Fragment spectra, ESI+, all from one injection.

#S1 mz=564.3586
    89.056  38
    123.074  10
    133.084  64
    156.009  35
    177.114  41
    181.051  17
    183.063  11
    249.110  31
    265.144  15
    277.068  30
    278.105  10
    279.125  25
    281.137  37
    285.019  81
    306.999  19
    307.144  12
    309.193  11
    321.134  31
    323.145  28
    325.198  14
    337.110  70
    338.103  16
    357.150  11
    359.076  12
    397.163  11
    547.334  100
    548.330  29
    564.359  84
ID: Main product ions: 547.334 C24H51O13+, 281.137 C15H21O5+, 133.084 C6H13O3+. Best ion formula, uncertain: C24H54NO13+. It comes off at 157 s.

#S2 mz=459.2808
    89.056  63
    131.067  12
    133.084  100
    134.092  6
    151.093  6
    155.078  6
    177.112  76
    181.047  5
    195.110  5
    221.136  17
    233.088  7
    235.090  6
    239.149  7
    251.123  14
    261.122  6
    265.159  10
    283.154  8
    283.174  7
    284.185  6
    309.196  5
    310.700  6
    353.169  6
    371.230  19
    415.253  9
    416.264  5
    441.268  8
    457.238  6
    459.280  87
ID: [M+H]+ of C20H42O11, probably decaethylene glycol, OCCOCCOCCOCCOCCOCCOCCOCCOCCOCCO. This scan alone may not settle the call. Estimated probability 0.76. It comes off at 151 s.
Chance of each structure for C20H42O11 [M+H]+: decaethylene glycol, OCCOCCOCCOCCOCCOCCOCCOCCOCCOCCO: 76%; not listed: 24%

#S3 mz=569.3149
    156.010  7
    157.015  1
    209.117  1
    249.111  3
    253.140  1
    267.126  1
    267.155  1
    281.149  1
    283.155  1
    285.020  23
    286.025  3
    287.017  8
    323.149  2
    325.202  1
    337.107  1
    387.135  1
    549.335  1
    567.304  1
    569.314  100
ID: [M+Na]+ of C24H50O13, probably dodecaethylene glycol, OCCOCCOCCOCCOCCOCCOCCOCCOCCOCCOCCOCCO. Another ion of the same compound would help confirm this. Estimated probability 0.78. It comes off at 157 s.

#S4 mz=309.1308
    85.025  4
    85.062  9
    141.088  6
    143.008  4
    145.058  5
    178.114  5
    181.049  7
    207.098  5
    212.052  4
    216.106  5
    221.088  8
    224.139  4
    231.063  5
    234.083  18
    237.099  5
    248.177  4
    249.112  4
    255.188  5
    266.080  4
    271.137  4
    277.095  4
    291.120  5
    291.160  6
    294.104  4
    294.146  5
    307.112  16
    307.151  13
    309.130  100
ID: The ion is C14H22NaO6+. This scan alone may not settle the call. It comes off at 151 s.

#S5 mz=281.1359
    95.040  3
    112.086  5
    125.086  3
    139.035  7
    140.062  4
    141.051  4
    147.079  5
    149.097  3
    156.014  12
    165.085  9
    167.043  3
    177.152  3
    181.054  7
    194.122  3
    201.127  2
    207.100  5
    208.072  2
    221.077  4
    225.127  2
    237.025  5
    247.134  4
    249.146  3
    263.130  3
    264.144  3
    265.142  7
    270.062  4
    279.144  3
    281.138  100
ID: Best ion formula, uncertain: C15H21O5+. This scan alone may not settle the call. It comes off at 158 s.

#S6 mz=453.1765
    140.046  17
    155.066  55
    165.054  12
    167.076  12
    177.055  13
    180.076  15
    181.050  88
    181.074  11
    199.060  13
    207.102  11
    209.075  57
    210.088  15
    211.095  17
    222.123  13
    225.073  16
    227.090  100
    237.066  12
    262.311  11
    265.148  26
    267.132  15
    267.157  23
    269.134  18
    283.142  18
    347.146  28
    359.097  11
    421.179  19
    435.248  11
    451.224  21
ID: Possibly a dimer of the ion at 227.090. Tentative formulas, best first: C23H25N4O6+, score 0.46. It comes off at 155 s.

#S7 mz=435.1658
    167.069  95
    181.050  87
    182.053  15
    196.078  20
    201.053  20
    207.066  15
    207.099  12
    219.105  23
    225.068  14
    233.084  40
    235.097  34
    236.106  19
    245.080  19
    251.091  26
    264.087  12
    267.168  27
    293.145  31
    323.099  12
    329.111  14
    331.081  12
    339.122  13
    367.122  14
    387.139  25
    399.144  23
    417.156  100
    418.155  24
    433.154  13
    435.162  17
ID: Peaks explained: 417.156 C22H25O8+, 387.139 C21H23O7+, 251.091 C13H15O5+, 235.097 C13H15O4+, 181.050 C9H9O4+, 167.069 C9H11O3+. Best ion formula, uncertain: C22H27O9+. Estimated probability 0.82. It comes off at 156 s.
Chance of each structure for C22H26O9 [M+H]+: Ciwujiatone, COc1cc(C(=O)C2COC(c3cc(OC)c(O)c(OC)c3)C2CO)cc(OC)c1O: 31%; not listed: 69%

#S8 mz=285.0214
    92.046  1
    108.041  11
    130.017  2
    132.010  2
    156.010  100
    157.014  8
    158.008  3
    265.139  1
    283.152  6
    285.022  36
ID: [M+H]+ of C10H9ClN4O2S, probably Sulfachloropyridazine, Nc1ccc(S(=O)(=O)Nc2ccc(Cl)nn2)cc1. Estimated probability 0.90. It comes off at 156 s.
Chance of each structure for C10H9ClN4O2S [M+H]+: Sulfachloropyridazine, Nc1ccc(S(=O)(=O)Nc2ccc(Cl)nn2)cc1: 90%; Sulfaclozine, Nc1ccc(S(=O)(=O)Nc2cncc(Cl)n2)cc1: 4%; not listed: 6%

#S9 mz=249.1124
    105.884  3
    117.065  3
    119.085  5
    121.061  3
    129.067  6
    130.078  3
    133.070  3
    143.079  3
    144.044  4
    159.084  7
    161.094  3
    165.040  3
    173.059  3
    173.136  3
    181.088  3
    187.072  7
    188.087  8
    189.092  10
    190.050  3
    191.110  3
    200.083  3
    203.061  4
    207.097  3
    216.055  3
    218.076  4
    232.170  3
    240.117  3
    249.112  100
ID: Fragments: 189.092 C12H13O2+, 173.059 C11H9O2+, 161.094 C11H13O+, 119.085 C9H11+. Best ion formula, uncertain: C14H17O4+. It comes off at 160 s.

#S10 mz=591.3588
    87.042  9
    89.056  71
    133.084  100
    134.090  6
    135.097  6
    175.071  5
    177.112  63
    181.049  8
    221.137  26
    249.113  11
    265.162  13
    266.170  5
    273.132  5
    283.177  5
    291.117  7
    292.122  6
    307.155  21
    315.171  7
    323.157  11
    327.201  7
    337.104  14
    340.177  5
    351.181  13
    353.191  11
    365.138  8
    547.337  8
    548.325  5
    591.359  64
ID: Assigned ions: 221.137 C10H21O5+, 177.112 C8H17O4+, 133.084 C6H13O3+. [M+H]+ of C26H54O14, probably HO-PEG13-OH, OCCOCCOCCOCCOCCOCCOCCOCCOCCOCCOCCOCCOCCO. Estimated probability 0.83. It comes off at 159 s.
Chance of each structure for C26H54O14 [M+H]+: HO-PEG13-OH, OCCOCCOCCOCCOCCOCCOCCOCCOCCOCCOCCOCCOCCO: 83%; not listed: 17%

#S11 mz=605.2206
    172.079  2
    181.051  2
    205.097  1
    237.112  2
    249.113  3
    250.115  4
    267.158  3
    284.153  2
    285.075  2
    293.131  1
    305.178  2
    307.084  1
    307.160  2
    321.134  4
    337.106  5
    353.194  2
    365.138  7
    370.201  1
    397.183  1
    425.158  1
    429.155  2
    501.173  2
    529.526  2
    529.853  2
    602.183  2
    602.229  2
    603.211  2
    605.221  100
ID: [M+Na]+ of C28H38O13; a weak lead is Lyoniresinol 9'-glucoside, COc1cc(C2c3c(cc(OC)c(O)c3OC)CC(CO)C2COC2OC(CO)C(O)C(O)C2O)cc(OC)c1O or something close to it. This scan alone may not settle the call. Estimated probability 0.53. It comes off at 153 s.
Chance of each structure for C28H38O13 [M+Na]+: Lyoniresinol 9'-glucoside, COc1cc(C2c3c(cc(OC)c(O)c3OC)CC(CO)C2COC2OC(CO)C(O)C(O)C2O)cc(OC)c1O: 53%; not listed: 47%

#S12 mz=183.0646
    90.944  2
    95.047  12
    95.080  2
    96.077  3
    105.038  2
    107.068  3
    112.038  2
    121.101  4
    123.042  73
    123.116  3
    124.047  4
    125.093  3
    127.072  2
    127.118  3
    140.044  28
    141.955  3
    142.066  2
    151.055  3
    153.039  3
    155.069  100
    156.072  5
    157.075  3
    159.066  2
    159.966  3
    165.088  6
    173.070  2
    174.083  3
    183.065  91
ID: [M+H]+ of C9H10O4, probably Syringaldehyde, COc1cc(C=O)cc(OC)c1O. Class: Phenols. This scan alone may not settle the call. Estimated probability 0.76. It comes off at 153 s.
Chance of each structure for C9H10O4 [M+H]+: Syringaldehyde, COc1cc(C=O)cc(OC)c1O: 76%; not listed: 24%

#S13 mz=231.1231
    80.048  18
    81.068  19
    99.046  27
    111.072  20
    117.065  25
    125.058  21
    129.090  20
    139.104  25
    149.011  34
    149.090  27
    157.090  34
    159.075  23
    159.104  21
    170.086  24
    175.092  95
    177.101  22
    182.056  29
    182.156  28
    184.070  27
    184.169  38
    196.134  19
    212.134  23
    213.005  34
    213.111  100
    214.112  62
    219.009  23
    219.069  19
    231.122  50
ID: Best ion formula, uncertain: C11H19O5+. This scan alone may not settle the call. Much of the strong signal is not assigned to this ion. It comes off at 150 s.

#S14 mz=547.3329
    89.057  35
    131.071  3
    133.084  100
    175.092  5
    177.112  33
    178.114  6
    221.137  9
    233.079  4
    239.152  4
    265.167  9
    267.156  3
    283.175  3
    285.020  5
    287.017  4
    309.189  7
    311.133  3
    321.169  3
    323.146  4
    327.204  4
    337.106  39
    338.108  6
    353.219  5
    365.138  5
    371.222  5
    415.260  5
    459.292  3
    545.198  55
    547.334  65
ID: Main product ions: 221.137 C10H21O5+, 177.112 C8H17O4+, 133.084 C6H13O3+. Tentatively dodecaethylene glycol, OCCOCCOCCOCCOCCOCCOCCOCCOCCOCCOCCOCCO (C24H50O13, [M+H]+). Class: Organooxygen compounds. Estimated probability 0.58. It comes off at 156 s.
Chance of each structure for C24H50O13 [M+H]+: dodecaethylene glycol, OCCOCCOCCOCCOCCOCCOCCOCCOCCOCCOCCOCCO: 58%; not listed: 42%

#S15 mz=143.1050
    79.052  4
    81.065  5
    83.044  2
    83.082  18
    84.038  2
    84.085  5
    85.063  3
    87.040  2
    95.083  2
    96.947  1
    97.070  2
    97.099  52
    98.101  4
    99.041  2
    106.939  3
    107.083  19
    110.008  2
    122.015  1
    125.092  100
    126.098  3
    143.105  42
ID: The ion is C8H15O2+. This scan alone may not settle the call. It comes off at 154 s.

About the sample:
Species: Homo sapiens
Instrument: maXis
Clinical group: healthy
Material: skin
Dataset: DrugMetabolism
